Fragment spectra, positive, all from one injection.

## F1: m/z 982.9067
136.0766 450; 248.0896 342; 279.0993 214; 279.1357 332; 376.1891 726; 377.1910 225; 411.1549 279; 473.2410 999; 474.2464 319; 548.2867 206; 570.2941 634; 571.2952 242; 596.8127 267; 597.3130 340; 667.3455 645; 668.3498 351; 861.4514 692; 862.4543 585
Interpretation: No confident formula. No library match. Retention 4.3 min.

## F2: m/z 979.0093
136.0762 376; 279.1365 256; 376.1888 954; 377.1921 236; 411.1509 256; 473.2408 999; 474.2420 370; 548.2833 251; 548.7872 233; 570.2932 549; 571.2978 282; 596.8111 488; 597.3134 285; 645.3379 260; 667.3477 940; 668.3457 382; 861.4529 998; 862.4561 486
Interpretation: No confident formula. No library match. Retention 4.2 min.

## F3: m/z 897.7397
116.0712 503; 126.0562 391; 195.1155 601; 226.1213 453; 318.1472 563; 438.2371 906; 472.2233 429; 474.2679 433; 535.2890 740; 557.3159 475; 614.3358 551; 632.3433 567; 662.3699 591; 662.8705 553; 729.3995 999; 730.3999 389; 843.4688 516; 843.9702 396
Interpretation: By mass alone: 116.0712 C5H10NO2+. No confident formula. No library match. Retention 4.3 min.

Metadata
Organism: Homo sapiens
MS platform: maXis
Preparation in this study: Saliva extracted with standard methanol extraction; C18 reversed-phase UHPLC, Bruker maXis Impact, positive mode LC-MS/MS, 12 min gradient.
Run details: time: time point 6; extract: methanol; material: saliva
Title: SEED - Saliva Metabolomics
